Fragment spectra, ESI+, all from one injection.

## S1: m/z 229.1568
118.0874 100 [C5H12NO2+ (loss of C6H9NO)]
114.0674 61
142.0871 57 [C7H12NO2+ (loss of C4H9NO)]
229.1564 52 [C11H21N2O3+ precursor]
70.0651 11 [C4H8N+ (loss of C7H13NO3)]
169.0370 8
119.0919 4
143.0906 4
124.0770 3
114.0916 3
96.0819 3
115.0664 2
170.0831 2
86.0716 2
132.0668 2
116.0720 2
141.0439 1
152.0117 1
Interpretation: Tentatively Tmap, CC(C(=O)N1CCCC1C(=O)[O-])[N+](C)(C)C (C11H21N2O3, [M]+). This scan alone may not settle the call. Elutes at 0.3 min.
Ranked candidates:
Tmap, CC(C(=O)N1CCCC1C(=O)[O-])[N+](C)(C)C as [M]+, p=0.59
C[N+](C)(C)CCC(=O)N1CCCC1C(=O)O as [M]+ (in silico), p=0.03
other, p=0.38

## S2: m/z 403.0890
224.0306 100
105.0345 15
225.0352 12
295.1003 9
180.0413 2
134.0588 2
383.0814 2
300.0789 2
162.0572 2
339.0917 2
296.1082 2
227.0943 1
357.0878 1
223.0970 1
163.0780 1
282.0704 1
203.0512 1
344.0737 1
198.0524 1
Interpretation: Ranked ion formulas (unconfirmed): C21H15N4O3S+, score 0.09. Elutes at 1.6 min.

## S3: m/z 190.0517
162.0570 100 [C9H8NO2+ (loss of CO)]
144.0459 72 [C9H6NO+ (loss of CH2O2)]
116.0512 29 [C8H6N+ (loss of C2H2O3)]
118.0661 9 [C8H8N+ (loss of C2O3)]
89.0396 9 [C7H5+ (loss of C3H3NO3)]
163.0588 8
143.0734 7
146.0620 6 [C9H8NO+ (loss of CO2)]
145.0507 5
117.0546 5
120.0811 3
190.0515 3 [C10H8NO3+ precursor]
128.0500 2
Interpretation: Likely Kynurenic acid, O=C(O)c1cc(=O)c2ccccc2[nH]1 (C10H7NO3, [M+H]+). Elutes at 1.4 min.
Ranked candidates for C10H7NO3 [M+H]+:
Kynurenic acid, O=C(O)c1cc(=O)c2ccccc2[nH]1, p=0.77
8-hydroxy-2-quinolinecarboxylic acid, O=C(O)c1ccc2cccc(O)c2n1, p=0.05
other, p=0.18

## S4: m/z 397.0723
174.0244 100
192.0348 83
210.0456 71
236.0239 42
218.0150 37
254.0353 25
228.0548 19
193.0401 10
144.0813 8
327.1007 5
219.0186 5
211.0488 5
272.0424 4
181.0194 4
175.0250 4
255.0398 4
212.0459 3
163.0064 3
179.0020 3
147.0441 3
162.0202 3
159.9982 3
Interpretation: Ranked ion formulas (unconfirmed): C16H17N2O8S+, score 0.19. Elutes at 1.7 min.

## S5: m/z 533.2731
357.2424 100 [C21H34NaO3+ (loss of C6H8O6)]
358.2439 24
533.2711 23 [C27H42NaO9+ precursor]
199.0229 17 [C6H8NaO6+]
359.2440 4
217.1586 3
375.2494 3
359.2163 3
Interpretation: C27H42NaO9+; most likely C27H42O9 as [M+Na]+. No structure assigned. Elutes at 5.0 min.
Ranked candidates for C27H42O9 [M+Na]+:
17alpha-hydroxypregnanolone glucuronide, CC(=O)C1(O)CCC2C3CCC4CC(OC5OC(C(=O)O)C(O)C(O)C5O)CCC4(C)C3CCC21C, p=0.08
CC12CCC(O)CC1CCC1C2CCC2(C)C(C(=O)COC3OC(C(=O)O)C(O)C(O)C3O)CCC12, p=0.06
other, p=0.86

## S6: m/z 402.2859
402.2859 100 [C21H40NO6+ precursor]
155.1442 36 [C10H19O+]
181.1595 21 [C12H21O+]
95.0866 21 [C7H11+]
163.1505 20 [C12H19+]
199.1715 15 [C12H23O2+]
85.0298 14 [C4H5O2+]
137.1326 13 [C10H17+]
144.1034 12 [C7H14NO2+]
121.1019 11 [C9H13+]
81.0703 9 [C6H9+]
241.1818 9 [C14H25O3+ (loss of C7H15NO3)]
107.0860 9 [C8H11+]
93.0715 8 [C7H9+]
164.1538 7
156.1464 4
145.1064 4
325.1980 3
318.1653 3
71.0844 3 [C5H11+]
138.1353 3
141.1277 3 [C9H17O+]
Interpretation: C21H40NO6+; most likely C21H39NO6 as [M+H]+. No structure assigned. Elutes at 4.6 min.

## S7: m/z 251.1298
209.1187 100 [C12H17O3+ (loss of C2H2O)]
153.0559 49 [C8H9O3+ (loss of C6H10O)]
139.0405 34 [C7H7O3+ (loss of C7H12O)]
135.0466 29 [C8H7O2+ (loss of C6H12O2)]
210.1209 12
136.0521 4
154.0598 4
140.0427 3
79.0546 3
125.0611 2
151.1129 2
117.0714 2
Interpretation: C14H19O4+; most likely C14H18O4 as [M+H]+. No structure assigned. Elutes at 4.8 min.

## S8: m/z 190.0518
162.0566 100 [C9H8NO2+ (loss of CO)]
144.0459 79 [C9H6NO+ (loss of CH2O2)]
116.0503 44 [C8H6N+ (loss of C2H2O3)]
89.0395 9 [C7H5+ (loss of C3H3NO3)]
145.0481 8
163.0626 7
117.0539 4
129.0443 3
130.0690 3
Interpretation: Likely Kynurenic acid, O=C(O)c1cc(=O)c2ccccc2[nH]1 (C10H7NO3, [M+H]+). Elutes at 1.3 min.
Ranked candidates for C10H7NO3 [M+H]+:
Kynurenic acid, O=C(O)c1cc(=O)c2ccccc2[nH]1, p=0.78
8-hydroxy-2-quinolinecarboxylic acid, O=C(O)c1ccc2cccc(O)c2n1, p=0.05
other, p=0.17

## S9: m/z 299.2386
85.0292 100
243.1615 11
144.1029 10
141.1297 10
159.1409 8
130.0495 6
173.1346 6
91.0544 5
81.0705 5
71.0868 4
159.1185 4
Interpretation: The ion is C21H31O+. This scan alone may not settle the call. Some main peaks are unassigned, so the spectrum may be mixed. Elutes at 4.4 min.

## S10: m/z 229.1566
114.0671 100
118.0875 87 [C5H12NO2+ (loss of C6H9NO)]
142.0877 28 [C7H12NO2+ (loss of C4H9NO)]
229.1562 26 [C11H21N2O3+ precursor]
115.0701 7
70.0658 5 [C4H8N+ (loss of C7H13NO3)]
86.0721 4
119.0911 3
116.0718 2
124.0779 2
96.0814 2
170.0814 2
100.0759 2
143.0910 1
114.0925 1
Interpretation: C11H21N2O3+; most likely C11H20N2O3 as [M+H]+. No structure assigned. This scan alone may not settle the call. Elutes at 0.3 min.

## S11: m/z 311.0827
156.0782 100 [C6H10N3O2+ (loss of C6H5NO2S)]
85.0293 55 [C4H5O2+]
108.0452 47 [C6H6NO+]
156.0132 31 [C6H6NO2S+ (loss of C6H9N3O2)]
92.0502 24 [C6H6N+]
311.0818 11 [C12H15N4O4S+ precursor]
154.0612 10 [C6H8N3O2+ (loss of C6H7NO2S)]
245.1062 9 [C12H13N4O2+ (loss of H2O2S)]
218.0255 8 [C6H8N3O4S+ (loss of C6H7N)]
173.0596 8
157.0814 8
155.0693 8
157.0505 7
81.0707 5 [C6H9+]
79.0551 5 [C6H7+]
141.0555 4 [C7H9O3+ (loss of C5H6N4OS)]
144.1026 4
93.0571 4
93.0692 4
230.0838 3
123.1174 3
157.0153 3
Interpretation: Tentatively Sulfadimethoxine, COc1cc(NS(=O)(=O)c2ccc(N)cc2)nc(OC)n1 (C12H14N4O4S, [M+H]+). Class: Benzene and substituted derivatives. Elutes at 3.9 min.
Ranked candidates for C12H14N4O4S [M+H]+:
Sulfadimethoxine, COc1cc(NS(=O)(=O)c2ccc(N)cc2)nc(OC)n1, p=0.58
sulphamoprine, COc1cc(OC)nc(NS(=O)(=O)c2ccc(N)cc2)n1, p=0.15
Sulfadoxine, COc1ncnc(NS(=O)(=O)c2ccc(N)cc2)c1OC, p=0.10
other, p=0.17

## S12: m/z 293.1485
293.1480 100 [C13H22N2NaO4+ precursor]
151.0489 59 [C5H8N2NaO2+ (loss of C8H14O2)]
169.0595 38 [C5H10N2NaO3+ (loss of C8H12O)]
152.0331 36 [C5H7NNaO3+ (loss of C8H15NO)]
124.0379 9 [C4H7NNaO2+ (loss of C9H15NO2)]
276.1222 9 [C13H19NNaO4+ (loss of NH3)]
165.0549 3
123.0527 3 [C4H8N2NaO+ (loss of C9H14O3)]
266.1305 3
Interpretation: A weak lead: FA 8:1 amide of glutamine, C13H22N2O4, [M+Na]+. Elutes at 3.5 min.

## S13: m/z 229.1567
142.0874 100 [C7H12NO2+ (loss of C4H9NO)]
229.1559 97 [C11H21N2O3+ precursor]
169.0364 18
70.0659 17 [C4H8N+ (loss of C7H13NO3)]
114.0597 10
143.0923 7
118.0879 7 [C5H12NO2+ (loss of C6H9NO)]
141.0415 6
96.0815 6 [C6H10N+ (loss of C5H11NO3)]
170.0821 6 [C8H12NO3+ (loss of C3H9N)]
124.0772 5 [C7H10NO+ (loss of C4H11NO2)]
188.1026 4
132.0664 4 [C5H10NO3+ (loss of C6H11N)]
152.0109 4
196.0611 3
126.0313 3
114.0929 3
112.0524 2
116.0700 2
98.0601 2
213.0987 2
100.0774 2
Interpretation: Tentatively Tmap, CC(C(=O)N1CCCC1C(=O)[O-])[N+](C)(C)C (C11H21N2O3, [M]+). Elutes at 0.3 min.
Ranked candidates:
Tmap, CC(C(=O)N1CCCC1C(=O)[O-])[N+](C)(C)C as [M]+, p=0.64
C[N+](C)(C)CCC(=O)N1CCCC1C(=O)O as [M]+ (in silico), p=0.03
other, p=0.33

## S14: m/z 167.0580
149.0472 100 [C6H5N4O+ (loss of H2O)]
124.0525 72 [C5H6N3O+ (loss of HNCO)]
167.0580 48 [C6H7N4O2+ precursor]
150.0335 17
135.0321 14 [C5H3N4O+ (loss of CH4O)]
121.0517 14 [C5H5N4+ (loss of CH2O2)]
85.0591 13
153.0412 12 [C5H5N4O2+ (loss of CH2)]
94.0407 11 [C4H4N3+ (loss of C2H3NO2)]
123.0609 8
91.0537 6
96.0533 6
110.0360 6 [C4H4N3O+ (loss of C2H3NO)]
94.0669 5
107.0364 4 [C4H3N4+ (loss of C2H4O2)]
125.0549 4
122.0593 4
Interpretation: C6H7N4O2+; most likely C6H6N4O2 as [M+H]+. No structure assigned. This scan alone may not settle the call. Elutes at 0.4 min.
Ranked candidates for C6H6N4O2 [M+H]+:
2-methoxy-1,7-dihydropurin-6-one, COc1nc2nc[nH]c2c(=O)[nH]1, p=0.17
3-Methylxanthine, Cn1c(=O)[nH]c(=O)c2[nH]cnc21, p=0.04
other, p=0.79

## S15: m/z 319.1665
130.0664 100 [C9H8N+ (loss of C8H15NO4)]
85.0287 30 [C4H5O2+]
319.1644 12 [C17H23N2O4+ precursor]
176.0701 9
131.0715 8
129.0812 5
144.1034 4 [C7H14NO2+ (loss of C10H9NO2)]
260.0973 3
196.9662 2
Interpretation: Tentatively C[N+](C)(C)CC(CC(=O)[O-])OC(=O)Cc1c[nH]c2ccccc12 (C17H22N2O4, [M+H]+). Elutes at 2.9 min.
Ranked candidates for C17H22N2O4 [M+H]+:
C[N+](C)(C)CC(CC(=O)[O-])OC(=O)Cc1c[nH]c2ccccc12, p=0.64
other, p=0.36

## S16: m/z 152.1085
115.0550 100
105.0710 72 [C8H9+ (loss of CH5NO)]
117.0711 70 [C9H9+ (loss of H2O + NH3)]
91.0550 63 [C7H7+ (loss of C2H7NO)]
110.0359 26
103.0549 23 [C8H7+ (loss of CH7NO)]
79.0539 15 [C6H7+ (loss of C3H7NO)]
116.0608 12
135.0815 10 [C9H11O+ (loss of NH3)]
106.0744 10
77.0391 8 [C6H5+ (loss of C3H9NO)]
92.0591 8
118.0714 7
135.0334 6
112.0515 5
82.0403 4
104.0603 4
95.0496 3
94.0401 3
65.0417 3
134.0974 2
Interpretation: The ion is C9H14NO+. Class: Benzene and substituted derivatives. Elutes at 0.5 min.

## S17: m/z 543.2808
347.2252 100 [C21H31O4+ (loss of C6H12O7)]
329.2139 78 [C21H29O3+]
331.2274 51 [C21H31O3+]
271.2083 48 [C19H27O+]
141.0200 26 [C6H5O4+]
311.2036 24
348.2301 21
253.1964 19 [C19H25+]
243.1781 17 [C17H23O+]
149.1325 17 [C11H17+]
313.2192 16 [C21H29O2+]
269.1884 14
432.1350 13
332.2312 12
293.1853 12
147.1178 11 [C11H15+]
369.1957 11 [C19H29O7+ (loss of C8H14O4)]
299.1993 11
133.1013 10 [C10H13+]
272.2098 10
317.2119 10 [C20H29O3+]
312.2069 9
Interpretation: C27H43O11+; most likely C27H42O11 as [M+H]+. No structure assigned. Elutes at 4.0 min.
Ranked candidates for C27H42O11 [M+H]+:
Cortolone-3-glucuronide, CC12CC(OC3OC(C(=O)O)C(O)C(O)C3O)CCC1CCC1C2C(=O)CC2(C)C1CCC2(O)C(O)CO, p=0.27
CC12CCC(O)CC1CCC1C2C(O)CC2(C)C1CCC2(O)C(=O)COC1OC(C(=O)O)C(O)C(O)C1O, p=0.10
CC12CCC(OC3OC(C(=O)O)C(O)C(O)C3O)CC1CCC1C2C(=O)CC2(C)C1CCC2(O)C(O)CO, p=0.09
CC12CCC(O)CC1CCC1C2C(=O)CC2(C)C1CCC2(OC(=O)C(O)C(O)C(O)C(O)CO)C(=O)CO, p=0.05
other, p=0.49

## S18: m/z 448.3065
209.1190 100 [C12H17O3+]
210.1223 27
159.1185 25 [C12H15+]
255.2118 24 [C19H27+ (loss of C7H15NO5)]
161.1349 21 [C12H17+]
414.3047 20
215.1803 19 [C16H23+]
256.2183 15
177.1299 15 [C12H17O+]
199.1482 15 [C15H19+]
337.2549 14 [C24H33O+ (loss of C2H9NO4)]
135.1189 13 [C10H15+]
109.1027 12 [C8H13+]
158.0833 12 [C7H12NO3+]
187.1529 12
145.1012 12 [C11H13+]
251.1283 11 [C14H19O4+ (loss of C12H23NO)]
201.1664 11 [C15H21+]
238.1430 10
321.2633 10
229.1599 10 [C16H21O+]
213.1631 10
Interpretation: Tentatively glycocholic acid, CC(CCC(=O)NCC(=O)O)C1CCC2C3C(O)CC4CC(O)CCC4(C)C3CC(O)C12C (C26H43NO6, [M+H-H2O]+). This scan alone may not settle the call. Elutes at 4.8 min.
Ranked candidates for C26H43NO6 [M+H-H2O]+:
glycocholic acid, CC(CCC(=O)NCC(=O)O)C1CCC2C3C(O)CC4CC(O)CCC4(C)C3CC(O)C12C, p=0.58
CC(CCC(=O)NCC(=O)O)C1CCC2C3(O)CCC4CC(O)CCC4(C)C3CC(O)C12C, p=0.03
other, p=0.39

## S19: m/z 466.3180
203.0721 100 [C12H11O3+]
288.1613 86
337.2553 24 [C24H33O+ (loss of C2H11NO5)]
204.0762 19
289.1650 15
412.2854 14
137.0608 13 [C8H9O2+]
227.1428 12 [C16H19O+]
319.2458 11 [C24H31+ (loss of C2H13NO6)]
199.1486 8 [C15H19+]
159.1195 8 [C12H15+]
320.2491 7 [C16H34NO5+ (loss of C10H10O)]
225.1650 6 [C17H21+]
209.1316 6
213.1634 6 [C16H21+]
413.2861 6
338.2590 6
211.1483 5 [C16H19+]
227.1808 5 [C17H23+]
171.1148 5
197.1371 5
157.1044 4 [C12H13+]
Interpretation: Best ion formula, uncertain: C26H44NO6+. This scan alone may not settle the call. Elutes at 4.0 min.

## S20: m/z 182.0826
148.0404 100 [C8H6NO2+ (loss of CH6O)]
91.0549 31 [C7H7+ benzyl/tropylium]
136.0767 18 [C8H10NO+ tyrosine immonium]
123.0456 16 [C7H7O2+ (loss of C2H5NO)]
119.0499 15 [C8H7O+ (loss of CH5NO2)]
167.0453 14
166.0508 11 [C8H8NO3+ (loss of CH4)]
95.0501 9 [C6H7O+ (loss of C3H5NO2)]
138.0551 8 [C7H8NO2+ (loss of C2H4O)]
120.0464 6 [C7H6NO+ (loss of C2H6O2)]
165.0425 6
149.0429 5
140.0443 5
65.0402 4 [C5H5+ (loss of C4H7NO3)]
107.0504 4 [C7H7O+ hydroxybenzyl]
110.0617 4 [C6H8NO+ (loss of C3H4O2)]
118.0696 3
92.0506 3
180.1022 3
137.0795 3
137.0472 2
96.0493 2
Interpretation: Likely Tyrosine, NC(Cc1ccc(O)cc1)C(=O)O (C9H11NO3, [M+H]+). Class: Carboxylic acids and derivatives. Elutes at 0.4 min.
Ranked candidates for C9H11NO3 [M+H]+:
Tyrosine, NC(Cc1ccc(O)cc1)C(=O)O, p=0.72
other, p=0.28

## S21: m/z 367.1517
230.0828 100 [C13H12NO3+ (loss of C4H11NO4)]
156.0819 62 [C11H10N+]
170.0612 51 [C11H8NO+ (loss of C6H15NO6)]
144.0811 48 [C10H10N+]
184.0780 47 [C12H10NO+ (loss of C5H13NO6)]
182.0611 34 [C12H8NO+ (loss of C5H15NO6)]
202.0886 34 [C12H12NO2+ (loss of C5H11NO5)]
168.0819 30 [C12H10N+ (loss of C5H13NO7)]
212.0715 29
188.0736 25 [C11H10NO2+ (loss of C6H13NO5)]
160.0776 25 [C10H10NO+]
146.0616 19 [C9H8NO+]
130.0655 19 [C9H8N+]
332.1143 18 [C17H18NO6+ (loss of H2O + NH3)]
229.0980 17 [C13H13N2O2+ (loss of C4H10O5)]
135.0807 16 [C9H11O+]
258.1157 15 [C15H16NO3+ (loss of C2H7NO4)]
158.0973 13 [C11H12N+]
157.0857 13
203.0873 12 [C16H11+ (loss of CH12N2O7)]
231.0861 11
254.0807 11
Interpretation: Tentatively Tryptophan 2-C-mannoside, NC(Cc1c(C2OC(CO)C(O)C(O)C2O)[nH]c2ccccc12)C(=O)O or a related isomer (C17H22N2O7, [M+H]+). Elutes at 0.4 min.
Ranked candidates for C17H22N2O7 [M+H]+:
Tryptophan 2-C-mannoside, NC(Cc1c(C2OC(CO)C(O)C(O)C2O)[nH]c2ccccc12)C(=O)O, p=0.46
O=C(O)C1Cc2c([nH]c3ccccc23)C(C(O)C(O)C(O)C(O)CO)N1, p=0.08
1-beta-D-Glucopyranosyl-L-tryptophan, NC(Cc1cn(C2OC(CO)C(O)C(O)C2O)c2ccccc12)C(=O)O, p=0.08
other, p=0.38

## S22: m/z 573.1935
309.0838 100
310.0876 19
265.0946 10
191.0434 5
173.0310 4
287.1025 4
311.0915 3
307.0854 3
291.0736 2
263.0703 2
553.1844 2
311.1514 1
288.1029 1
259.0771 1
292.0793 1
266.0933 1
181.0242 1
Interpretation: Ranked ion formulas (unconfirmed): C24H33N2O14+, score 0.10. Elutes at 2.0 min.

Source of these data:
Species: Homo sapiens
Instrument: maXis
Preparation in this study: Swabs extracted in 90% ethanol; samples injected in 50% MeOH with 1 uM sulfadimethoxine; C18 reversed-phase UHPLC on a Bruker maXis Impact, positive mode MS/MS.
Treatment: before probiotic supplement
Method: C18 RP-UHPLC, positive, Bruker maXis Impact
Clinical group: pregnant
Material: urine
Dataset: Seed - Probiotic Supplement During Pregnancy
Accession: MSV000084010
